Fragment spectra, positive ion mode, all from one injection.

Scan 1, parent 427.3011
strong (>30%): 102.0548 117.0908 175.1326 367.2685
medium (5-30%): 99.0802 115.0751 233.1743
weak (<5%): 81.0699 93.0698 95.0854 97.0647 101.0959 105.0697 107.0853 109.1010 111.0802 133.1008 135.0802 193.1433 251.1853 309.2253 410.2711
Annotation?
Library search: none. Ranked ion formulas (unconfirmed): C19H43N2O8+, score 0.19. Fragments with one fitting formula: 117.0908 C6H13O2+, 115.0751 C6H11O2+, 102.0548 C4H8NO2+, 99.0802 C6H11O+. Elutes at 6.5 min.

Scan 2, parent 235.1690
strong (>30%): 81.0698 [C6H9+] 95.0853 [C7H11+] 105.0697 [C8H9+] 107.0853 [C8H11+] 119.0852 [C9H11+] 121.1009 133.1009 147.1165 [C11H15+ loss of C4H8O2] 159.1166 161.0958 [C11H13O+ loss of C4H10O] 161.1322 [C12H17+ loss of C3H6O2] 175.0750 175.1113 [C12H15O+ loss of C3H8O] 175.1476 [C13H19+ loss of C2H4O2] 177.0906 [C11H13O2+ loss of C4H10] 189.1269 [C13H17O+ loss of C2H6O] 189.1633 [C14H21+ loss of CH2O2] 207.0801 217.0863 217.1223 217.1579 [C15H21O+ loss of H2O] 235.1689 [precursor]
Identity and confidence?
The ion is C15H23O2+. Elutes at 7.1 min.

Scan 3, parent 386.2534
strong (>30%): 315.1961 [C20H27O3+ loss of H9NO3] 333.2067 351.2161 [C20H31O5+ loss of H2O + NH3]
medium (5-30%): 81.0699 [C6H9+] 95.0853 [C7H11+] 99.0438 [C5H7O2+] 107.0852 [C8H11+] 109.0646 [C7H9O+] 121.1010 123.0803 [C8H11O+] 125.0958 [C8H13O+] 149.0959 [C10H13O+] 165.0905 [C10H13O2+] 167.1064 [C10H15O2+] 183.1013 [C10H15O3+] 189.1266 [C13H17O+] 195.1018 [C11H15O3+] 287.2007 [C19H27O2+ loss of CH9NO4] 293.1740 [C17H25O4+ loss of C3H11NO2] 305.1743 [C18H25O4+ loss of C2H11NO2] 333.1685 351.1783
Which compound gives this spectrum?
Best ion formula, uncertain: C20H36NO6+. Elutes at 7.2 min.

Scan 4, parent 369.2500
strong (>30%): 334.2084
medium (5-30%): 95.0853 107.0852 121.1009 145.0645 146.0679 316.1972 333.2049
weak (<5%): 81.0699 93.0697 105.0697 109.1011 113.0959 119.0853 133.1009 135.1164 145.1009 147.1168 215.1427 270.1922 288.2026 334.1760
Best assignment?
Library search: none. Formula: undetermined. Fragments with one fitting formula: 107.0852 C8H11+, 95.0853 C7H11+. Elutes at 7.6 min.

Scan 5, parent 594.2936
strong (>30%): 81.0699 [C6H9+] 93.0698 [C7H9+] 95.0852 [C7H11+] 105.0698 [C8H9+] 107.0853 [C8H11+] 109.1010 [C8H13+] 119.0854 [C9H11+] 121.1010 133.1007 135.1164 [C10H15+] 145.1010 147.1166 [C11H15+] 159.1166 161.1321 [C12H17+] 259.2052 [C18H27O+] 295.1903 [C17H27O4+]
medium (5-30%): 89.0596 [C4H9O2+] 109.0647 [C7H9O+] 149.0963 [C10H13O+] 173.1324 [C13H17+] 175.1479 [C13H19+] 241.1945 [C18H25+]
What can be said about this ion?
Best ion formula, uncertain: C27H48NO11S+. Elutes at 9.4 min.

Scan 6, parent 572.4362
strong (>30%): 117.0908 [C6H13O2+] 124.9996 169.0257 175.1326 [C9H19O3+]
medium (5-30%): 99.0802 [C6H11O+] 101.0960 [C6H13O+] 115.0751 [C6H11O2+] 131.1063 [C7H15O2+] 233.1741 [C12H25O4+] 245.0335 267.0021 447.3463
weak (<5%): 97.0648 98.9841 107.0852 109.1011 133.1009 184.0729 189.1483 291.2150 [C15H31O5+] 343.0119 419.0176
What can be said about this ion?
C28H62NO10+; most likely C28H58O10 as [M+NH4]+. No structure assigned. Elutes at 9.6 min.
Chance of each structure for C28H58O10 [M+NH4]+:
  COCC(C)OCC(C)OCC(C)OCC(C)OCC(C)OCC(C)OCC(C)OCC(C)OCC(C)O, p=0.41
  COC(C)COC(C)COC(C)COC(C)COC(C)COC(C)COC(C)COC(C)COC(C)CO, p=0.28
  other, p=0.31

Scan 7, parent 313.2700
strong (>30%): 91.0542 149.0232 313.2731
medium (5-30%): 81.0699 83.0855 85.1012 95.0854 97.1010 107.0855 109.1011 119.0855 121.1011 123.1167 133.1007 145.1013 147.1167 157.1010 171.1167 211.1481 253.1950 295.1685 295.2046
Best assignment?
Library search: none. Formula: undetermined. Fragments with one fitting formula: 109.1011 C8H13+, 107.0855 C8H11+, 97.1010 C7H13+, 95.0854 C7H11+, 91.0542 C7H7+, 85.1012 C6H13+, 83.0855 C6H11+, 81.0699 C6H9+. Elutes at 10.5 min.

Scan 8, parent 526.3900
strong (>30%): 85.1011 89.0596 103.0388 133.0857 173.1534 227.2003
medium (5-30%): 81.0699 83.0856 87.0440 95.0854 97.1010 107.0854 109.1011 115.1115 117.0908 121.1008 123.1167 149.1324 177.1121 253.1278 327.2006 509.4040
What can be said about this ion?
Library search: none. Formula: undetermined. Fragments with one fitting formula: 173.1534 C10H21O2+, 149.1324 C11H17+, 123.1167 C9H15+, 117.0908 C6H13O2+, 115.1115 C7H15O+, 109.1011 C8H13+, 107.0854 C8H11+, 103.0388 C4H7O3+, 97.1010 C7H13+, 95.0854 C7H11+, 89.0596 C4H9O2+, 87.0440 C4H7O2+, 85.1011 C6H13+, 83.0856 C6H11+, 81.0699 C6H9+. Elutes at 10.7 min.

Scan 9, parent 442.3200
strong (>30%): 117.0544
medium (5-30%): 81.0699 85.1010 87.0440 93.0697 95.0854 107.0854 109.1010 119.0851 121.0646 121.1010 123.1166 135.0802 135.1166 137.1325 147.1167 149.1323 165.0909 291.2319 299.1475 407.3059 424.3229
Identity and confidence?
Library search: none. Formula: undetermined. Fragments with one fitting formula: 165.0909 C10H13O2+, 149.1323 C11H17+, 147.1167 C11H15+, 137.1325 C10H17+, 135.1166 C10H15+, 135.0802 C9H11O+, 123.1166 C9H15+, 121.0646 C8H9O+, 119.0851 C9H11+, 117.0544 C5H9O3+, 109.1010 C8H13+, 107.0854 C8H11+, 95.0854 C7H11+, 93.0697 C7H9+, 87.0440 C4H7O2+, 85.1010 C6H13+, 81.0699 C6H9+. Elutes at 11.0 min.

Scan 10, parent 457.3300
strong (>30%): 81.0699 [C6H9+] 83.0855 [C6H11+] 93.0697 [C7H9+] 95.0854 [C7H11+] 105.0698 [C8H9+] 107.0854 [C8H11+] 109.1011 [C8H13+] 119.0854 [C9H11+] 121.1010 123.1167 [C9H15+] 133.1009 135.1166 [C10H15+] 145.1007 147.1164 [C11H15+] 149.0958 [C10H13O+] 149.1322 [C11H17+] 159.1161 161.1323 [C12H17+] 173.1323 [C13H17+] 189.1635 [C14H21+] 327.2312 [C22H31O2+] 439.3147
Annotation?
The ion is C29H45O4+. A better scan would help confirm this. Elutes at 11.1 min.

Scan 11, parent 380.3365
strong (>30%): 89.0596 133.0857 195.1224 [C8H19O5+] 363.3110 [C20H43O5+ loss of NH3]
medium (5-30%): 81.0699 [C6H9+] 83.0857 [C6H11+] 85.1011 [C6H13+] 95.0853 [C7H11+] 107.0703 [C4H11O3+] 109.1011 [C8H13+] 123.1166 [C9H15+] 151.0964 [C6H15O4+] 177.1119 206.1089 220.1233 221.1298 339.2711 348.2323 362.2471
weak (<5%): 111.1164 135.1168 257.2468
What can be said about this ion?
Likely 3,6,9,12-Tetraoxatetracosan-1-ol, CCCCCCCCCCCCOCCOCCOCCOCCO or a close isomer (C20H42O5, [M+NH4]+). Class: Organooxygen compounds. Elutes at 11.4 min.
Chance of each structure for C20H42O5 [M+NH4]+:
  3,6,9,12-Tetraoxatetracosan-1-ol, CCCCCCCCCCCCOCCOCCOCCOCCO, p=0.78
  2-[2-[2-[2-(3-methylundecoxy)ethoxy]ethoxy]ethoxy]ethanol, CCCCCCCCC(C)CCOCCOCCOCCOCCO, p=0.06
  other, p=0.16

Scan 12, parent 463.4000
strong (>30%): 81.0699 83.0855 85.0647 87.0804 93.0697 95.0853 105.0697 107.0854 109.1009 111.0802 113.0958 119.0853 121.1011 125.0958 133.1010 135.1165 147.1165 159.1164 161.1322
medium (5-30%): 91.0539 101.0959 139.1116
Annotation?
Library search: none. Formula: undetermined. Fragments with one fitting formula: 161.1322 C12H17+, 147.1165 C11H15+, 139.1116 C9H15O+, 135.1165 C10H15+, 125.0958 C8H13O+, 119.0853 C9H11+, 113.0958 C7H13O+, 111.0802 C7H11O+, 109.1009 C8H13+, 107.0854 C8H11+, 105.0697 C8H9+, 101.0959 C6H13O+, 95.0853 C7H11+, 93.0697 C7H9+, 91.0539 C7H7+, 87.0804 C5H11O+, 85.0647 C5H9O+, 83.0855 C6H11+, 81.0699 C6H9+. Elutes at 11.4 min.

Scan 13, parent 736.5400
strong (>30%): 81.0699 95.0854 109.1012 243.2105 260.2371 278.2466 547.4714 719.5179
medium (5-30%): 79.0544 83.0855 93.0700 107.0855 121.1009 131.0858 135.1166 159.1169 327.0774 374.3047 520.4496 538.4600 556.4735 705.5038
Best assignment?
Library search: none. Ranked ion formulas (unconfirmed): C48H70N3O3+, score 0.15. Fragments with one fitting formula: 135.1166 C10H15+, 131.0858 C10H11+, 109.1012 C8H13+, 107.0855 C8H11+, 95.0854 C7H11+, 93.0700 C7H9+, 83.0855 C6H11+, 81.0699 C6H9+, 79.0544 C6H7+. Elutes at 12.0 min.

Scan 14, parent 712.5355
strong (>30%): 262.2525 [C18H32N+]
medium (5-30%): 81.0700 [C6H9+] 93.0699 [C7H9+] 95.0854 [C7H11+] 97.1010 [C7H13+] 109.1011 [C8H13+] 119.0855 [C9H11+] 121.1009 133.1010 252.2314 [C16H30NO+] 280.2629 [C18H34NO+] 468.4535 484.4524 496.4486 514.4612 [C34H60NO2+] 523.4656 532.4719 [C34H62NO3+]
weak (<5%): 79.0543 83.0855 94.0651 245.2264 250.2525
What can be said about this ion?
Probably HexCer 34:3;O3, C40H73NO9, as [M+H]+. Elutes at 12.3 min.

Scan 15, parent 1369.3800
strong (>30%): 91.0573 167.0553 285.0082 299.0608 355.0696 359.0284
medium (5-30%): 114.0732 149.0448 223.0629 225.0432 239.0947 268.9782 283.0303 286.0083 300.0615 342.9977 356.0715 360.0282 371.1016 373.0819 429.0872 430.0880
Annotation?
Reads as siloxane background ion. Elutes at 12.4 min.

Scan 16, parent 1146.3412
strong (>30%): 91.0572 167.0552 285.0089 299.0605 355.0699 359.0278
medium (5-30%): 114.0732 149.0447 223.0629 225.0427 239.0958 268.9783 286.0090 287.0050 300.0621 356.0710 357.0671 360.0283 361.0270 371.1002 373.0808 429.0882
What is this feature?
Reads as siloxane background ion. Elutes at 12.5 min.

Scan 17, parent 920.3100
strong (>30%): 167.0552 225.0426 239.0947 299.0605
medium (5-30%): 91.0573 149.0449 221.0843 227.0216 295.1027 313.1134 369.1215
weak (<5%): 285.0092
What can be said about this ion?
Reads as siloxane background ion. Elutes at 12.5 min.

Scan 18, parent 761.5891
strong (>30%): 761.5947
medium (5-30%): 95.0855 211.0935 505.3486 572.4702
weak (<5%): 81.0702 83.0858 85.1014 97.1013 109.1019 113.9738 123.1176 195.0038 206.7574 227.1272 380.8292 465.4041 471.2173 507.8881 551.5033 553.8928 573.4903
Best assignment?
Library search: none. Formula: undetermined. Fragments with one fitting formula: 97.1013 C7H13+, 95.0855 C7H11+, 85.1014 C6H13+, 83.0858 C6H11+, 81.0702 C6H9+. Elutes at 12.7 min.

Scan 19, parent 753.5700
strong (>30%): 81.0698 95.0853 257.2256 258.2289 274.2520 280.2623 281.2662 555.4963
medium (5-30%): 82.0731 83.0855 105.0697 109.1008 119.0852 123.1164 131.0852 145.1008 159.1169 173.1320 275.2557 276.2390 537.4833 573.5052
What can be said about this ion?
Tentatively the lipid HexCer 37:4;O3 (C43H77NO9, [M+H]+). What was isolated is the M+1 isotope of that ion. Elutes at 12.9 min.

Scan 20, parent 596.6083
strong (>30%): 281.2942 [C18H37N2+] 282.2783 [C18H36NO+] 310.3094 [C20H40NO+] 565.5652 [C36H73N2O2+ loss of CH5N]
medium (5-30%): 299.3046 [C18H39N2O+] 309.3253 [C20H41N2+] 327.3363 [C20H43N2O+]
weak (<5%): 547.5540 596.5995
What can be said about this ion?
Best ion formula, uncertain: C37H78N3O2+. Elutes at 13.0 min.
Chance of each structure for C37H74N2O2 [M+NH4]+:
  N-[2-(heptadecanoylamino)ethyl]octadecanamide, CCCCCCCCCCCCCCCCCC(=O)NCCNC(=O)CCCCCCCCCCCCCCCC, p=0.50
  other, p=0.50

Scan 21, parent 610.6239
strong (>30%): 281.2945 [C18H37N2+] 282.2783 [C18H36NO+] 309.3255 [C20H41N2+] 310.3093 [C20H40NO+] 565.5651 [C36H73N2O2+ loss of C2H7N]
medium (5-30%): 299.3048 [C18H39N2O+] 327.3360 [C20H43N2O+]
Identity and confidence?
Best ion formula, uncertain: C38H80N3O2+. Another ion of the same compound would help confirm this. Elutes at 13.1 min.

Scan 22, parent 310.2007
strong (>30%): 101.0594 [C5H9O2+] 247.1327 [C15H19O3+ loss of C2H9NO] 275.1274 275.1634 [C17H23O3+ loss of H2O + NH3] 293.1378 293.1740 [C17H25O4+ loss of NH3] 310.2020 [precursor]
medium (5-30%): 109.0648 [C7H9O+] 145.1008 159.1169 187.1113 205.1209 [C13H17O2+] 215.1049 229.1230 229.1582 [C16H21O+ loss of CH7NO3] 229.1948 247.1684 [C16H23O2+ loss of CH5NO2] 257.1539 [C17H21O2+ loss of 2 H2O + NH3] 265.1433 [C15H21O4+ loss of C2H7N] 275.1995 292.1624 293.2069
Which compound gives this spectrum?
The ion is C17H28NO4+. Elutes at 13.5 min.
